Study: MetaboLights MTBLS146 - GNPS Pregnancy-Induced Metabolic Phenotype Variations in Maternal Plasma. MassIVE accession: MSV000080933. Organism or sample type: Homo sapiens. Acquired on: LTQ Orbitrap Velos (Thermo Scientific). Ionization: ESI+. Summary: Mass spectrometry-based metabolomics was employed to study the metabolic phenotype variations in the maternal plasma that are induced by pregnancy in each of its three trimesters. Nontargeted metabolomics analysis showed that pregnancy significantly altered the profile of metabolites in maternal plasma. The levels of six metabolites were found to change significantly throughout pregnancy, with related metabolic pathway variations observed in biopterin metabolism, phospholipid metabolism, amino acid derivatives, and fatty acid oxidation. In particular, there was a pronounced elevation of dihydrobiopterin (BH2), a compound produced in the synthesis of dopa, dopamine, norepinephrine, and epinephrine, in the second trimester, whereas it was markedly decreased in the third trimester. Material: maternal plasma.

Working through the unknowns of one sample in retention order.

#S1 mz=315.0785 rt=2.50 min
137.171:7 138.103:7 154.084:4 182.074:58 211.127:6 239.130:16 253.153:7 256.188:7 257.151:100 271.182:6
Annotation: Ion formula probably C10H16N2NaO8+. This scan alone may not settle the call. Some main peaks are unassigned, so the spectrum may be mixed.

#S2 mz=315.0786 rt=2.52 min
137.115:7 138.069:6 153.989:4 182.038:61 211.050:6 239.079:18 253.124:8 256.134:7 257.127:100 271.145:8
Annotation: Ion formula probably C10H16N2NaO8+. This scan alone may not settle the call. Some main peaks are unassigned, so the spectrum may be mixed.

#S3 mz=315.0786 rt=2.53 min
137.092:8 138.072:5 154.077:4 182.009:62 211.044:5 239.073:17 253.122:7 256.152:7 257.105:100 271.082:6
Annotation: Ion formula probably C10H16N2NaO8+. This scan alone may not settle the call. Some main peaks are unassigned, so the spectrum may be mixed.

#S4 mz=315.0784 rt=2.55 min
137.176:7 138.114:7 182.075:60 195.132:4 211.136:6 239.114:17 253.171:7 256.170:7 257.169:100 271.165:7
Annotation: Ion formula probably C10H16N2NaO8+. This scan alone may not settle the call. Some main peaks are unassigned, so the spectrum may be mixed.

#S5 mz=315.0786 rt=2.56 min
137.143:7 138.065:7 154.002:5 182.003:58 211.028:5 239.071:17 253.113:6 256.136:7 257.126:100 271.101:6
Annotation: Ion formula probably C10H16N2NaO8+. This scan alone may not settle the call. Some main peaks are unassigned, so the spectrum may be mixed.

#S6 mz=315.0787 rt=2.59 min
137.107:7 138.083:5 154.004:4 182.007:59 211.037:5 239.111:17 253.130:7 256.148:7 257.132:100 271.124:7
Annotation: Ion formula probably C10H16N2NaO8+. This scan alone may not settle the call. Some main peaks are unassigned, so the spectrum may be mixed.

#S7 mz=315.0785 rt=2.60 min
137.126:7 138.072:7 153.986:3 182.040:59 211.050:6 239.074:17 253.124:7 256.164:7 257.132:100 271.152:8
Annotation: Ion formula probably C10H16N2NaO8+. This scan alone may not settle the call. Some main peaks are unassigned, so the spectrum may be mixed.

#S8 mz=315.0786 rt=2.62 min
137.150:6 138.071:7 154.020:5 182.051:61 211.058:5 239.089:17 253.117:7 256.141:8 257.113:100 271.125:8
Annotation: Ion formula probably C10H16N2NaO8+. This scan alone may not settle the call. Some main peaks are unassigned, so the spectrum may be mixed.

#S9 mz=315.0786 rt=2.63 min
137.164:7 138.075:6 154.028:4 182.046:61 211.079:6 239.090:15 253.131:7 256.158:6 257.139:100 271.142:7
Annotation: Ion formula probably C10H16N2NaO8+. This scan alone may not settle the call. Some main peaks are unassigned, so the spectrum may be mixed.

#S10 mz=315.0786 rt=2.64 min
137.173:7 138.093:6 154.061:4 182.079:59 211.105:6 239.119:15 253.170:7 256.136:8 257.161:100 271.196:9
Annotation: Ion formula probably C10H16N2NaO8+. This scan alone may not settle the call. Some main peaks are unassigned, so the spectrum may be mixed.

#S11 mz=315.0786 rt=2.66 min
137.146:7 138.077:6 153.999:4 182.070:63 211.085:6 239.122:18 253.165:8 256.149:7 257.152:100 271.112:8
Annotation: Ion formula probably C10H16N2NaO8+. This scan alone may not settle the call. Some main peaks are unassigned, so the spectrum may be mixed.

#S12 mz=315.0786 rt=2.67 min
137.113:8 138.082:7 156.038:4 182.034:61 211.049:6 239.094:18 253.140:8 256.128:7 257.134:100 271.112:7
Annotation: Ion formula probably C10H16N2NaO8+. This scan alone may not settle the call. Some main peaks are unassigned, so the spectrum may be mixed.

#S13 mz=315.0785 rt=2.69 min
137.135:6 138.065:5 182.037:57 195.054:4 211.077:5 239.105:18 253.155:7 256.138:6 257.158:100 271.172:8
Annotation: Ion formula probably C10H16N2NaO8+. This scan alone may not settle the call. Some main peaks are unassigned, so the spectrum may be mixed.

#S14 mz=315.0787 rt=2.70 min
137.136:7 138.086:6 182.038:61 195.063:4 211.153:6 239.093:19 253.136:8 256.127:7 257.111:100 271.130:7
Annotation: Ion formula probably C10H16N2NaO8+. This scan alone may not settle the call. Some main peaks are unassigned, so the spectrum may be mixed.

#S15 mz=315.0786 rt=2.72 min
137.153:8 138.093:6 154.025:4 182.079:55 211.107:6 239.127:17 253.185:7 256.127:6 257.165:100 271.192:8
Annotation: Ion formula probably C10H16N2NaO8+. This scan alone may not settle the call. Some main peaks are unassigned, so the spectrum may be mixed.

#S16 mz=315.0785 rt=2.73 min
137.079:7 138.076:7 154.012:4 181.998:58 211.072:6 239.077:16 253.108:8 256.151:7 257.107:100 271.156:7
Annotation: Ion formula probably C10H16N2NaO8+. This scan alone may not settle the call. Some main peaks are unassigned, so the spectrum may be mixed.

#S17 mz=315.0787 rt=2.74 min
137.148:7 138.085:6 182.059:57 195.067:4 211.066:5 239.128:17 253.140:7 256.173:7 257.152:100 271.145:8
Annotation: Ion formula probably C10H16N2NaO8+. This scan alone may not settle the call. Some main peaks are unassigned, so the spectrum may be mixed.

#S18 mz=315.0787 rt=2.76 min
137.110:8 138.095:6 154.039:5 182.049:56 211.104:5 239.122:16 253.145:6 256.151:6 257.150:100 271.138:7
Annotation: Ion formula probably C10H16N2NaO8+. This scan alone may not settle the call. Some main peaks are unassigned, so the spectrum may be mixed.

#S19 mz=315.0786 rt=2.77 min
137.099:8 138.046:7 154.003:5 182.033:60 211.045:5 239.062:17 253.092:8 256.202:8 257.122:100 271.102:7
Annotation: Ion formula probably C10H16N2NaO8+. This scan alone may not settle the call. Some main peaks are unassigned, so the spectrum may be mixed.

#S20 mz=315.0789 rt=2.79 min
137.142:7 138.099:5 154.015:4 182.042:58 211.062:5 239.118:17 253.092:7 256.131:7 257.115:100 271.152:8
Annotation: The ion is C10H16N2NaO8+. This scan alone may not settle the call. Some main peaks are unassigned, so the spectrum may be mixed.

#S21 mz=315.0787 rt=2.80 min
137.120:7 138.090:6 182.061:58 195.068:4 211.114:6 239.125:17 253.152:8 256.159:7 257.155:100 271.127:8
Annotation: Ion formula probably C10H16N2NaO8+. This scan alone may not settle the call. Some main peaks are unassigned, so the spectrum may be mixed.

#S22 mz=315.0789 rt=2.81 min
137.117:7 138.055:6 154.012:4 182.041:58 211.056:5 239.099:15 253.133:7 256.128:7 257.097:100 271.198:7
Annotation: The ion is C10H16N2NaO8+. This scan alone may not settle the call. Some main peaks are unassigned, so the spectrum may be mixed.

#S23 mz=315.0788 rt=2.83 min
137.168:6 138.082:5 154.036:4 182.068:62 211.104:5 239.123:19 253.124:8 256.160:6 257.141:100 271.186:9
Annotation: Ion formula probably C10H16N2NaO8+. This scan alone may not settle the call. Some main peaks are unassigned, so the spectrum may be mixed.

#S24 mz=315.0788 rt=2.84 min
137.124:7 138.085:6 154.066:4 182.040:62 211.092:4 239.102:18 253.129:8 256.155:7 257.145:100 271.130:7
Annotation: Ion formula probably C10H16N2NaO8+. This scan alone may not settle the call. Some main peaks are unassigned, so the spectrum may be mixed.

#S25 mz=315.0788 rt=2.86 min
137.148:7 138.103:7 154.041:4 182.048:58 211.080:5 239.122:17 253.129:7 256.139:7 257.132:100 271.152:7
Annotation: Ion formula probably C10H16N2NaO8+. This scan alone may not settle the call. Some main peaks are unassigned, so the spectrum may be mixed.

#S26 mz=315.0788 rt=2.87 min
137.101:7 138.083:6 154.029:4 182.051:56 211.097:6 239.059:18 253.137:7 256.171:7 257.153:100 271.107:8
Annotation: Ion formula probably C10H16N2NaO8+. This scan alone may not settle the call. Some main peaks are unassigned, so the spectrum may be mixed.

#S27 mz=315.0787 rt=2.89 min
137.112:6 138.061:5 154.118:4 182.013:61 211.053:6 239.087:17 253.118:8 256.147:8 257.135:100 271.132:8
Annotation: Ion formula probably C10H16N2NaO8+. This scan alone may not settle the call. Some main peaks are unassigned, so the spectrum may be mixed.

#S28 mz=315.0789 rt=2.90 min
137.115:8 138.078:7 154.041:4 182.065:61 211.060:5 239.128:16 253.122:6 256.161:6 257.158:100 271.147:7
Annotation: Ion formula probably C10H16N2NaO8+. This scan alone may not settle the call. Some main peaks are unassigned, so the spectrum may be mixed.

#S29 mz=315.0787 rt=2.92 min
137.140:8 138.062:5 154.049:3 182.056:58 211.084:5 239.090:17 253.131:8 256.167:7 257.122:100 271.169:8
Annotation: Ion formula probably C10H16N2NaO8+. This scan alone may not settle the call. Some main peaks are unassigned, so the spectrum may be mixed.

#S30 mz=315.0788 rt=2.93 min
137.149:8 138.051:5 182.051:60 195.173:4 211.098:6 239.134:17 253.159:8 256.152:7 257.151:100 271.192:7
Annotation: Ion formula probably C10H16N2NaO8+. This scan alone may not settle the call. Some main peaks are unassigned, so the spectrum may be mixed.

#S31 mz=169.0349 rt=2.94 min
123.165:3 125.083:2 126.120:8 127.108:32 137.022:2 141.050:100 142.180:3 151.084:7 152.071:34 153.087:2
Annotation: Ion formula probably C5H5N4O3+. This scan alone may not settle the call. Some main peaks are unassigned, so the spectrum may be mixed.

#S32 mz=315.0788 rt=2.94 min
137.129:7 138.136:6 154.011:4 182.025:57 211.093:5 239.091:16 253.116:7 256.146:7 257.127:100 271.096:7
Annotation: Ion formula probably C10H16N2NaO8+. This scan alone may not settle the call. Some main peaks are unassigned, so the spectrum may be mixed.

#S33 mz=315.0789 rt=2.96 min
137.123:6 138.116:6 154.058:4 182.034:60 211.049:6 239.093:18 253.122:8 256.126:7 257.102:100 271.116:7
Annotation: Ion formula probably C10H16N2NaO8+. This scan alone may not settle the call. Some main peaks are unassigned, so the spectrum may be mixed.

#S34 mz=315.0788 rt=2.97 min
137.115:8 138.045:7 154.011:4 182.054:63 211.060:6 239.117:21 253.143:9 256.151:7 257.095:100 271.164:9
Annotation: Ion formula probably C10H16N2NaO8+. This scan alone may not settle the call. Some main peaks are unassigned, so the spectrum may be mixed.
